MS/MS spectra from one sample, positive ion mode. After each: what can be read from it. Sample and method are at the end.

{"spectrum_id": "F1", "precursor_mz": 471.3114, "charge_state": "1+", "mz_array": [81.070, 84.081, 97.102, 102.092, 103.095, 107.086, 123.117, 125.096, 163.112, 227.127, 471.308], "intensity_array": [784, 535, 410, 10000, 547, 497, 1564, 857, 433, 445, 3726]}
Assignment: Fragments with one fitting formula: 123.117 C9H15+, 102.092 C5H12NO+, 81.070 C6H9+. RT 3.9 min.

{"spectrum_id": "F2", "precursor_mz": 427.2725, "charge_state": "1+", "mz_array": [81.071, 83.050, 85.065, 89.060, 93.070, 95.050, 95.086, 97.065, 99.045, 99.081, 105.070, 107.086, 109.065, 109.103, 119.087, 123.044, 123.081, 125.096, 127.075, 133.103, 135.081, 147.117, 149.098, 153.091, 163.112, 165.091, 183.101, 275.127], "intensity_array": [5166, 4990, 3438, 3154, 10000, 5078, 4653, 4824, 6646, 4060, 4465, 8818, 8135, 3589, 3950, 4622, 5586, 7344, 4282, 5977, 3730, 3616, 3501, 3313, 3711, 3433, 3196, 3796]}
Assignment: Fragments with one fitting formula: 109.065 C7H9O+, 107.086 C8H11+, 93.070 C7H9+. RT 3.7 min.

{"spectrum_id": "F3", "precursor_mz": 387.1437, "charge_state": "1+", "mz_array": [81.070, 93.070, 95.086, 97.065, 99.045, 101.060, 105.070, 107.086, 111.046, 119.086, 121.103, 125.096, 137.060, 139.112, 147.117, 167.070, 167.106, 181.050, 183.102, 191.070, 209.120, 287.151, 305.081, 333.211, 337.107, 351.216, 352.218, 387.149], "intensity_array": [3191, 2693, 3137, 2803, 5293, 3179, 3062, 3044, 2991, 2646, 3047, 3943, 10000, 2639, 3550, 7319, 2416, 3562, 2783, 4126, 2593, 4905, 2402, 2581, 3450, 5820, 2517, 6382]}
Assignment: Fragments with one fitting formula: 147.117 C11H15+, 99.045 C5H7O2+, 81.070 C6H9+. RT 3.7 min.

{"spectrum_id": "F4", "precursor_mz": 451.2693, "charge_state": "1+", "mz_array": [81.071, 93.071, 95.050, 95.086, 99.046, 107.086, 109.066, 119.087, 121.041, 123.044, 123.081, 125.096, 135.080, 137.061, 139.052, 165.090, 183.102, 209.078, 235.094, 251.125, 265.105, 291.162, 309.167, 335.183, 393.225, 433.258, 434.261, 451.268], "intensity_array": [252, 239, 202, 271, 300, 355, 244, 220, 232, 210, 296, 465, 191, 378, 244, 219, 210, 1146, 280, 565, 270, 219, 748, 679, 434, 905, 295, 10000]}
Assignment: Losses from the precursor: H2O to 433.258. Fragments with one fitting formula: 107.086 C8H11+, 95.086 C7H11+, 95.050 C6H7O+. RT 3.8 min.

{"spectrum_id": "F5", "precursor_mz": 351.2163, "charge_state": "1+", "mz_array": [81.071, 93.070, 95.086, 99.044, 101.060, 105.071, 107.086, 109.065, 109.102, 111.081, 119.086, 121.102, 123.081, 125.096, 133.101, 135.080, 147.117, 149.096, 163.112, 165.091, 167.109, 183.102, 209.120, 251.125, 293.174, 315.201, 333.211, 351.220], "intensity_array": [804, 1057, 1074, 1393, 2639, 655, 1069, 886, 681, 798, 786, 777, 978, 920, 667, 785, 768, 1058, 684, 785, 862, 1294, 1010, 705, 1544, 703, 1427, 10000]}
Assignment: Fragments with one fitting formula: 101.060 C5H9O2+, 99.044 C5H7O2+, 95.086 C7H11+. RT 3.6 min.

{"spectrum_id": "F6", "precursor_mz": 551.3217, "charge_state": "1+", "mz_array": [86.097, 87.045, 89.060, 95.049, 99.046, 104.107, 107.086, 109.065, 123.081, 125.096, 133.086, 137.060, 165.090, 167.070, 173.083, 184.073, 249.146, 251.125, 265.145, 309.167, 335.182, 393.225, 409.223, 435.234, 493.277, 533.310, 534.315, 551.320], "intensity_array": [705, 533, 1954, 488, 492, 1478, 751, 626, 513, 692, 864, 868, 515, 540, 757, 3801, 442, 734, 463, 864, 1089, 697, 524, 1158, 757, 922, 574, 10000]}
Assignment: Losses from the precursor: H2O to 533.310. Fragments with one fitting formula: 133.086 C6H13O3+, 104.107 C5H14NO+, 89.060 C4H9O2+. RT 3.8 min.

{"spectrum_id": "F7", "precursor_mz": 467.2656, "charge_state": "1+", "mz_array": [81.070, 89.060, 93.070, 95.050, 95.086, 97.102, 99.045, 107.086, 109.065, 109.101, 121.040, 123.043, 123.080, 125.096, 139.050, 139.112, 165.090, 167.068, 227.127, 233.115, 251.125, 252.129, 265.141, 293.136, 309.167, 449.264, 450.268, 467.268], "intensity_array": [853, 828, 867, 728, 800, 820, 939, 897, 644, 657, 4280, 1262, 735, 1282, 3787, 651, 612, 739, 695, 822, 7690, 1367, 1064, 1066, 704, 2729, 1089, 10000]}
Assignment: Fragments with one fitting formula: 139.050 C6H7N2O2+, 107.086 C8H11+, 99.045 C5H7O2+. RT 3.7 min.

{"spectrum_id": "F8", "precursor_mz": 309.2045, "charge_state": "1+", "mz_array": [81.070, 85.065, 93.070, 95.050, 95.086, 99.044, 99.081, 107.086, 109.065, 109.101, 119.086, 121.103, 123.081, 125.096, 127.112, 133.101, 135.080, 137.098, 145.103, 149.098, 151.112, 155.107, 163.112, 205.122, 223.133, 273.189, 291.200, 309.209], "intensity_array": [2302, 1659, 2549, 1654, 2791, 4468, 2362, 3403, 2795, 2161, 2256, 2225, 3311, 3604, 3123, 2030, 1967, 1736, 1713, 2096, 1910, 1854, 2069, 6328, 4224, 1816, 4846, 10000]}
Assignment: Fragments with one fitting formula: 127.112 C8H15O+, 107.086 C8H11+, 99.044 C5H7O2+. RT 3.7 min.

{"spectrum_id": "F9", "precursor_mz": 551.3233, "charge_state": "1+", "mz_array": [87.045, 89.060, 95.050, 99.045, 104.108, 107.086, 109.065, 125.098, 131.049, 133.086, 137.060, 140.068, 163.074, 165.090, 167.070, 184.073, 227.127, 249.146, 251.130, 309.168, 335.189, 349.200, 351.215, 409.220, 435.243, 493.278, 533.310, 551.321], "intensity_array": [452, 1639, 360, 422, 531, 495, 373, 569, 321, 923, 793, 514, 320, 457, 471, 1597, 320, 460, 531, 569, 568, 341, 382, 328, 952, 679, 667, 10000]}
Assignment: Fragments with one fitting formula: 133.086 C6H13O3+, 104.108 C5H14NO+, 89.060 C4H9O2+. RT 3.7 min.

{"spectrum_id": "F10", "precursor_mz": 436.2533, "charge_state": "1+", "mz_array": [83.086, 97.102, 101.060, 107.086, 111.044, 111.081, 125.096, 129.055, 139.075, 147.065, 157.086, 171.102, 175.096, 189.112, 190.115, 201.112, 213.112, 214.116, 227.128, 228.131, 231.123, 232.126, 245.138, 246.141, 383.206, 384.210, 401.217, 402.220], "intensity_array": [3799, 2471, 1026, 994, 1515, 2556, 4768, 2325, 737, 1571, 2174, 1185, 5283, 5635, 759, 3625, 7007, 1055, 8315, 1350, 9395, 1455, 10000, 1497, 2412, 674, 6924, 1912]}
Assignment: Losses from the precursor: H2O + NH3 to 401.217. Fragments: 245.138 C12H21O5+, 231.123 C11H19O5+, 227.128 C12H19O4+, 213.112 C11H17O4+. Tentative composition C20H38NO9+. RT 3.8 min.

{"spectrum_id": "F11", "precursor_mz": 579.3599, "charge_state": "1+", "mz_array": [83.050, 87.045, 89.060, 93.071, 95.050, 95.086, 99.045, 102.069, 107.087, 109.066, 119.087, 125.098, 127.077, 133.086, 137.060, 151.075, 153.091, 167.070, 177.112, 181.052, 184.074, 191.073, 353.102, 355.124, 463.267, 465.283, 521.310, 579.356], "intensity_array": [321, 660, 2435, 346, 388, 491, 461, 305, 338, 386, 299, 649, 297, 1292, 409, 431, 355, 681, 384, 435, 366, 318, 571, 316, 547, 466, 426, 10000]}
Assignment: Fragments with one fitting formula: 95.086 C7H11+, 89.060 C4H9O2+, 87.045 C4H7O2+. RT 3.7 min.

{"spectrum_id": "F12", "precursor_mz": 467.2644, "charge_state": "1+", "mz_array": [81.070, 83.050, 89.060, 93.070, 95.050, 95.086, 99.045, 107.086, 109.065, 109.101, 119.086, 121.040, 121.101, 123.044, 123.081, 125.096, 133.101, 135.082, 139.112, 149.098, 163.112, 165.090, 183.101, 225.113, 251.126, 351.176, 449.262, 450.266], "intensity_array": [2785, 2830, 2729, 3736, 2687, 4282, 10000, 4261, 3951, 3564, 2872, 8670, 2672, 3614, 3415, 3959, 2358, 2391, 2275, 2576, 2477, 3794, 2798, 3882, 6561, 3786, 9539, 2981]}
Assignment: Tentative composition C25H39O8+. This scan alone may not settle the call. RT 3.9 min.

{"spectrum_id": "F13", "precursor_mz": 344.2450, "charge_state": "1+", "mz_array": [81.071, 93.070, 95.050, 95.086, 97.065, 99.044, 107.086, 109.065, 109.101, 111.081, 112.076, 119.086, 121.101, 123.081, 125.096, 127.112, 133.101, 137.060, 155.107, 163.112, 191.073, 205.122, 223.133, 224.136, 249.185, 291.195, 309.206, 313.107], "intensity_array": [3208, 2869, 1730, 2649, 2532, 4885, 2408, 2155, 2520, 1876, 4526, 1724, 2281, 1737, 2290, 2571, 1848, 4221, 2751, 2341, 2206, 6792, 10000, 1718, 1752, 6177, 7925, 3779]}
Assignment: Tentative composition C18H34NO5+. This scan alone may not settle the call. RT 3.7 min.

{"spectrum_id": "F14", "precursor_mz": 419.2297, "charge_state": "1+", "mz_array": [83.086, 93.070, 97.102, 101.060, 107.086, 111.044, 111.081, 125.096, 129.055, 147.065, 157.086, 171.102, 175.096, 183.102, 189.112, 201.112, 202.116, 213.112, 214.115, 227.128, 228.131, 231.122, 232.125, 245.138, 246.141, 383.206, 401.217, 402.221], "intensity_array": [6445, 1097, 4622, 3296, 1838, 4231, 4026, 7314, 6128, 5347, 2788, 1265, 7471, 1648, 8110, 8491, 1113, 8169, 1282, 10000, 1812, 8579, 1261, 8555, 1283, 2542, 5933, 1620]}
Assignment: Likely magnesium adduct ion: MgC17H36N4O4Cl+. RT 3.8 min.

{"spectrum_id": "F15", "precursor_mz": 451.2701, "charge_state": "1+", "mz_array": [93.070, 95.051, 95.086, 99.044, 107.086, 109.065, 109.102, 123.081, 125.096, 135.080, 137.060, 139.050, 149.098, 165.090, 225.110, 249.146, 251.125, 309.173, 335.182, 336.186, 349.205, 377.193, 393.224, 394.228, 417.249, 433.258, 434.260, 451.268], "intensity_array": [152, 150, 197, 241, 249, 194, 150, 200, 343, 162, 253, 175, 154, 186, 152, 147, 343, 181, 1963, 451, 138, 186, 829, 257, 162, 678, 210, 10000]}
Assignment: Fragments with one fitting formula: 107.086 C8H11+, 99.044 C5H7O2+, 95.086 C7H11+. RT 3.6 min.

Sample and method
Listed for the study as a whole: Homo sapiens, environmental samples
MS platform: Orbitrap (Q-Exactive)
Preparation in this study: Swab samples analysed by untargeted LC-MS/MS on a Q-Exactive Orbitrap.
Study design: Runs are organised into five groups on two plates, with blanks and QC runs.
Material: swab
Repository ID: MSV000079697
